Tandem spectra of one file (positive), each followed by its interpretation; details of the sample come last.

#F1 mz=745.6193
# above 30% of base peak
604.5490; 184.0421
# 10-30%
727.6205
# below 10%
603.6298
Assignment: Tentative composition C42H86N2O6P+. A better scan would help confirm this. Observed at 20.7 min.

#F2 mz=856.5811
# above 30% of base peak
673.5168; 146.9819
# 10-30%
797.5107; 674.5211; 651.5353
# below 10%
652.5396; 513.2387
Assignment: Tentatively the lipid PC 40:6 (C48H84NO8P, [M+Na]+). Confidence 0.61. Observed at 20.0 min.

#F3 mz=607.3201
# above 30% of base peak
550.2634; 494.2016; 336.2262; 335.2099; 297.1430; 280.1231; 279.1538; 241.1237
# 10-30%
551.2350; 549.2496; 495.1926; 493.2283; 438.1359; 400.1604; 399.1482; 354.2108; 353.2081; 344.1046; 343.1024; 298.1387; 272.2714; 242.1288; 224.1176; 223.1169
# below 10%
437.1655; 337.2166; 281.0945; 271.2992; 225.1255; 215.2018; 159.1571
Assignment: Tentative composition C33H51O6P2+. What was isolated is the M+2 isotope of that ion. Observed at 20.1 min.

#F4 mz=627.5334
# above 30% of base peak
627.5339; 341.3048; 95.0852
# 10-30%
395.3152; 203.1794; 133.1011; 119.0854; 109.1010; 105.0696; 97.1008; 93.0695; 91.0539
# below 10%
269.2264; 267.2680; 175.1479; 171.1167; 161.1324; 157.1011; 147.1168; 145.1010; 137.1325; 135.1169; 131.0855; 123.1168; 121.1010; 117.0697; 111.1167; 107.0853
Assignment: Tentative composition C41H71O4+. Observed at 20.9 min.

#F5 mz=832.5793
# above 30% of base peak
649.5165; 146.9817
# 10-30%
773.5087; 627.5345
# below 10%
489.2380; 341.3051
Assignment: Tentatively the lipid PC 38:4 (C46H84NO8P, [M+Na]+). Confidence 0.50. Observed at 20.5 min.

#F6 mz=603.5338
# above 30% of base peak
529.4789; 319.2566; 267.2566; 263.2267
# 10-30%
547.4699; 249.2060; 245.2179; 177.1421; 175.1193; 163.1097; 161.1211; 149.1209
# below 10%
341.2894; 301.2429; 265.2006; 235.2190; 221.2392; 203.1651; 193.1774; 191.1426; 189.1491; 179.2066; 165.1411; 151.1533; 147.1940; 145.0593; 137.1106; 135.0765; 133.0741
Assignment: Tentative composition C39H71O4+. A better scan would help confirm this. Observed at 21.1 min.

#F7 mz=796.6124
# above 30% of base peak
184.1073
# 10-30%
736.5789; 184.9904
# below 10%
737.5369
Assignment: Tentative composition C46H85NO7P+. What was isolated is the M+2 isotope of that ion. Observed at 19.9 min.

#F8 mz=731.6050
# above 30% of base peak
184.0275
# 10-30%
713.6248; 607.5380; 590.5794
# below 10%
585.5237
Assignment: Ion formula C41H84N2O6P+; adduct and structure open. A better scan would help confirm this. Observed at 19.9 min.

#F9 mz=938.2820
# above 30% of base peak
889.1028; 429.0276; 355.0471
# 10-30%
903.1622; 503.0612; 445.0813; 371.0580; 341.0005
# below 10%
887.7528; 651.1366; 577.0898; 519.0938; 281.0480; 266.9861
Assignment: Likely siloxane background ion. A better scan would help confirm this. Confidence 0.93. Observed at 20.2 min.

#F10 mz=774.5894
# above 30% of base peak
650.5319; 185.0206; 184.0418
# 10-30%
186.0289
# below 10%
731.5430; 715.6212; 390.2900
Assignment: Tentative composition C46H80NO8+. A better scan would help confirm this. Some main peaks are unassigned, so the spectrum may be mixed. Observed at 19.8 min.

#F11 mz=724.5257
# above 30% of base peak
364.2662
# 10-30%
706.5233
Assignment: Tentative composition C41H75NO7P+. A better scan would help confirm this. Observed at 19.9 min.

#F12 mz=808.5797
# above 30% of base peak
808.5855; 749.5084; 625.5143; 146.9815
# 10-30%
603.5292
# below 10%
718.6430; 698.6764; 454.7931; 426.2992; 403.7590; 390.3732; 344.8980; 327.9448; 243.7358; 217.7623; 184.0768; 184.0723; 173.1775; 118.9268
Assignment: Tentative composition C44H84NNaO8P+. Class: Glycerophospholipids. Confidence 0.64. Observed at 20.7 min.

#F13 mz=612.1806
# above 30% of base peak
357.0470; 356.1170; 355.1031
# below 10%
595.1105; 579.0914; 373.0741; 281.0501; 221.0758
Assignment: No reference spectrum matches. Candidate ion formulas, none certain: C29H30N3O12+ (85% of fragment height). Observed at 20.3 min.

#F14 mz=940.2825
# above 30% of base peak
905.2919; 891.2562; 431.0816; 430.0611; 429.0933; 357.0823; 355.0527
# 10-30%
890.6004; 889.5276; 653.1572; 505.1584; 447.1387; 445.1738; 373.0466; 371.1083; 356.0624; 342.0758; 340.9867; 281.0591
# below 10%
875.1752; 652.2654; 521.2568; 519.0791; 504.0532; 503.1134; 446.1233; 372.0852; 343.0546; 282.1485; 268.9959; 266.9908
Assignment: Likely siloxane background ion. A better scan would help confirm this. Confidence 0.93. Observed at 20.2 min.

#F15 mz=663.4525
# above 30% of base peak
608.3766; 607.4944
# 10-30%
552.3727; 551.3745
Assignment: Ion formula C42H64O4P+; adduct and structure open. A better scan would help confirm this. Some main peaks are unassigned, so the spectrum may be mixed. Observed at 20.9 min.

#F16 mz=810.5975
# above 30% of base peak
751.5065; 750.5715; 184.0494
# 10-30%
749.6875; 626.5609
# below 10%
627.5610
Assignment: Tentative composition C46H85NO8P+. A better scan would help confirm this. Some main peaks are unassigned, so the spectrum may be mixed. Observed at 20.8 min.

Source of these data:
Species: Homo sapiens
Preparation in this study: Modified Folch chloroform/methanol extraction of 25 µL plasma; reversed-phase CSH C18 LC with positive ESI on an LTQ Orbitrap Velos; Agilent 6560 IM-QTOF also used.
Extract: modified Folch chloroform/methanol
Material: plasma
Method: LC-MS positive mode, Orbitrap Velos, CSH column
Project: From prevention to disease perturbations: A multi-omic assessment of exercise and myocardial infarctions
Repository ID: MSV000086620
